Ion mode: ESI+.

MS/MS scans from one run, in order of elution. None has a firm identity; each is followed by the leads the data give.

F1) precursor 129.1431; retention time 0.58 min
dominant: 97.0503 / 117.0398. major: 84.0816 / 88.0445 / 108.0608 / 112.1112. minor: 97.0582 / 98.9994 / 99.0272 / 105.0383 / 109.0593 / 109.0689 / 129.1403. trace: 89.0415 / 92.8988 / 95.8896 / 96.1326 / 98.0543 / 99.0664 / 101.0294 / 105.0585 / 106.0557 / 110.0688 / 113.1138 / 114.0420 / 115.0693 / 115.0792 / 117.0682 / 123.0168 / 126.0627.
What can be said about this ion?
No confident match or formula.

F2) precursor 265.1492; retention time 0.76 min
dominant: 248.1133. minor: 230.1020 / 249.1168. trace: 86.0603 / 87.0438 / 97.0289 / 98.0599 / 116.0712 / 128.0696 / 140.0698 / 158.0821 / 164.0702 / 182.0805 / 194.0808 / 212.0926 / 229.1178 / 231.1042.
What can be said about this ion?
Fragments with one fitting formula: 116.0712 C5H10NO2+, 86.0603 C4H8NO+.

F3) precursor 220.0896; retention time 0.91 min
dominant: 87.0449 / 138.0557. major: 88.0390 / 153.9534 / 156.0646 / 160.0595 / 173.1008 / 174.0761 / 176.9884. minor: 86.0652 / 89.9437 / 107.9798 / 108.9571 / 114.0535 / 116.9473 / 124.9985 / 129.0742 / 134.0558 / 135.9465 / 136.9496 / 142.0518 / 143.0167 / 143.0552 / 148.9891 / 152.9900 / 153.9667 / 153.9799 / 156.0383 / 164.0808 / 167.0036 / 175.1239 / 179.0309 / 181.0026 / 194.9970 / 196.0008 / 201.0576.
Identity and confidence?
Unknown.

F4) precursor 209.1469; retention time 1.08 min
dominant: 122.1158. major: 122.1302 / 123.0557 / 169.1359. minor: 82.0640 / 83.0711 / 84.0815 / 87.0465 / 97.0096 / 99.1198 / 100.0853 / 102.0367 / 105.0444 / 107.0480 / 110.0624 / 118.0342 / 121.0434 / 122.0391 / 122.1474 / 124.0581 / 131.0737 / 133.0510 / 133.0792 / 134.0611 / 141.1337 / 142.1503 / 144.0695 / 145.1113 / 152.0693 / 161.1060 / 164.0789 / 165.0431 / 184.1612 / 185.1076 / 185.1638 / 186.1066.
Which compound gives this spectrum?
Fragments with one fitting formula: 100.0853 C4H10N3+.

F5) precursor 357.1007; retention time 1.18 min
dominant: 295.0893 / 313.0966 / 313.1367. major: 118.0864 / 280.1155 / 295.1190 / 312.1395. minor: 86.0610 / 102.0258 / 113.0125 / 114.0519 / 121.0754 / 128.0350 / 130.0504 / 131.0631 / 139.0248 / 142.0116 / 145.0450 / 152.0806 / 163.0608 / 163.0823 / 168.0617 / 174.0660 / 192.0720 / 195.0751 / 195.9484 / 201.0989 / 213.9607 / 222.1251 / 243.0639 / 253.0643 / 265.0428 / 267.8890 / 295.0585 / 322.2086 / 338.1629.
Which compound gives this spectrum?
Fragments with one fitting formula: 118.0864 C5H12NO2+, 86.0610 C4H8NO+.

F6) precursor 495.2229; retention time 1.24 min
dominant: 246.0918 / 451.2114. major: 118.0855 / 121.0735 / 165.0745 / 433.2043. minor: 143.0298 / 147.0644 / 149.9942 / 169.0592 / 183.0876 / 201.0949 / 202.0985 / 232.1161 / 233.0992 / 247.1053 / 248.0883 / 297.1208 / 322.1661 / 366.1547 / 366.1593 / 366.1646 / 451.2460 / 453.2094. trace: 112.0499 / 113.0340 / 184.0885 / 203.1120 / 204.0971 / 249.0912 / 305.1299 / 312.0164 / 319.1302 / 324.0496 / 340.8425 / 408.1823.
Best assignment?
Precursor loses C2H2O to 453.2094. Fragments with one fitting formula: 118.0855 C5H12NO2+.

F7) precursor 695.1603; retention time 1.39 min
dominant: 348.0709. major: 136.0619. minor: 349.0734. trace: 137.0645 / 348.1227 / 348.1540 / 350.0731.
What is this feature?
Tentative formulas, best first: C29H31N2O18+ (95% of fragment height).

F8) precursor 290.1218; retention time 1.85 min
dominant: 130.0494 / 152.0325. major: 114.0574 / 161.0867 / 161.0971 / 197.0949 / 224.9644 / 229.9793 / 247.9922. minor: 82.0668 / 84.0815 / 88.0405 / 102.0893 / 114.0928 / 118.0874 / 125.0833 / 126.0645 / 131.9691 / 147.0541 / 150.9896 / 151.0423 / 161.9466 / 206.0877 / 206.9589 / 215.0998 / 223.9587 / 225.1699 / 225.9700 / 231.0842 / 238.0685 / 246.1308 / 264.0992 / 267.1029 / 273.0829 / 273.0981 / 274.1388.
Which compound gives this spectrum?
Precursor loses CO2 to 246.1308. Fragments with one fitting formula: 118.0874 C5H12NO2+, 88.0405 C3H6NO2+, 84.0815 C5H10N+, 82.0668 C5H8N+.

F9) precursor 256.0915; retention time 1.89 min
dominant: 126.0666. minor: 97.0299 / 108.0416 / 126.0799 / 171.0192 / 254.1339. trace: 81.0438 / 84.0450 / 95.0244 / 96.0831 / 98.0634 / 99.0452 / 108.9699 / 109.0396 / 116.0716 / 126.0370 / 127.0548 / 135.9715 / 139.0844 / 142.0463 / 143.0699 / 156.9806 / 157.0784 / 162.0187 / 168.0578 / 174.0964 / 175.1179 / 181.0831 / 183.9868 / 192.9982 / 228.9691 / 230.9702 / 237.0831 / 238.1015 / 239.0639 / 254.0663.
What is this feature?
Fragments with one fitting formula: 116.0716 C5H10NO2+, 84.0450 C4H6NO+.

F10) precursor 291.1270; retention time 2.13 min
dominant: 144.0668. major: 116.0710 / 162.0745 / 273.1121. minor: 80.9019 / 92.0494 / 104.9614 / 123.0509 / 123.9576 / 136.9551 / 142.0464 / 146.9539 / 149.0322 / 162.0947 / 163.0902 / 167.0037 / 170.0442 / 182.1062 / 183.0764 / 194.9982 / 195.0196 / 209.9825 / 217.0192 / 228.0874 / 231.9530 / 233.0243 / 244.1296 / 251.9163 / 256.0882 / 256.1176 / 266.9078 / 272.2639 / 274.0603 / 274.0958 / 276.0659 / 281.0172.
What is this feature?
Precursor loses H2O to 273.1121, H2O + NH3 to 256.0882. Fragments with one fitting formula: 116.0710 C5H10NO2+.

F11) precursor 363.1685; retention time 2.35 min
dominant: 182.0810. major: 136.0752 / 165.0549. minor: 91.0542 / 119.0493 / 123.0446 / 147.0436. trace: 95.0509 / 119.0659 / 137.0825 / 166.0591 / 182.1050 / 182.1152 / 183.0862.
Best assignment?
Tentative formulas, best first: C17H23N4O5+ (94% of fragment height).

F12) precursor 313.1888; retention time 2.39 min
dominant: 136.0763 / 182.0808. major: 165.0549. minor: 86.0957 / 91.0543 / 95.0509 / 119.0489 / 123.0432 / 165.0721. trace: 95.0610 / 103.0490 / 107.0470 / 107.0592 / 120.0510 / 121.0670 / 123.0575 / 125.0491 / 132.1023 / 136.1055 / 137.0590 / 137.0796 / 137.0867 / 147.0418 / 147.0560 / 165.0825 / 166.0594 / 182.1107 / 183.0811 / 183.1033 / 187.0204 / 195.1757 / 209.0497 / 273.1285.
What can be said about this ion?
Fragments with one fitting formula: 95.0509 C6H7O+, 86.0957 C5H12N+.

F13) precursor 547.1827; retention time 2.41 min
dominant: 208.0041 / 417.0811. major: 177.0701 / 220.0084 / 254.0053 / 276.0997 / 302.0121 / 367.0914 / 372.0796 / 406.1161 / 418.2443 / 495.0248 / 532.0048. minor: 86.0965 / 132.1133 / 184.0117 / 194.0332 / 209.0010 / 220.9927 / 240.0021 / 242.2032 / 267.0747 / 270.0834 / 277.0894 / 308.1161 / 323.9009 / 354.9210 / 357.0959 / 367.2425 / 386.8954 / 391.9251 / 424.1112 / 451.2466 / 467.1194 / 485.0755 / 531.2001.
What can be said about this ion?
Fragments with one fitting formula: 132.1133 C5H14N3O+, 86.0965 C5H12N+.

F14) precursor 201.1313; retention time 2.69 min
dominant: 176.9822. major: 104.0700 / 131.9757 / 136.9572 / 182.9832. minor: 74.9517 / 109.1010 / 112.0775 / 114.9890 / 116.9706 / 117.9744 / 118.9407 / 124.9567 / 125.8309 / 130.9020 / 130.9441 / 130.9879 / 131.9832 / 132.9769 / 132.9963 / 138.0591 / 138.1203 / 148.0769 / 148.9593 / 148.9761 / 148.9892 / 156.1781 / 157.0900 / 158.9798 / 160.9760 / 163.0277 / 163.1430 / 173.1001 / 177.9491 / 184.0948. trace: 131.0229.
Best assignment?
Precursor loses C2H4 to 173.1001. Fragments with one fitting formula: 104.0700 C4H10NO2+.

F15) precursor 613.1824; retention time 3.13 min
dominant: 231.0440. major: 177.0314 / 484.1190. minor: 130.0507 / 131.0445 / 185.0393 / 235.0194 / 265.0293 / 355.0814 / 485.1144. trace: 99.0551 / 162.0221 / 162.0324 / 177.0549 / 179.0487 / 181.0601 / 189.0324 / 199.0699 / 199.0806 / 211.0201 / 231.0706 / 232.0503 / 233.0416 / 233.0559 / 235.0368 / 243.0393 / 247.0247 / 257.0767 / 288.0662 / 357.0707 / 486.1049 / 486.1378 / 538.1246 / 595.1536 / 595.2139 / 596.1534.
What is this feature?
Tentative formulas, best first: C28H29N4O12+ (96% of fragment height).

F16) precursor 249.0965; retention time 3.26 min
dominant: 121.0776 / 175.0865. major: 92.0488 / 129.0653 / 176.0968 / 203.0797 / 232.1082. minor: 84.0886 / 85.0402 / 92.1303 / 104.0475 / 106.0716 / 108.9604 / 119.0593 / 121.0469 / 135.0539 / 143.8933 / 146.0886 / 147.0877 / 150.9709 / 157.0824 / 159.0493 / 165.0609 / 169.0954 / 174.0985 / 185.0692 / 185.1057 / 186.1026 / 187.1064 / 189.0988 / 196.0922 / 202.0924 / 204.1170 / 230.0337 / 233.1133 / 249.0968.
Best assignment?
Fragments with one fitting formula: 85.0402 C3H5N2O+.
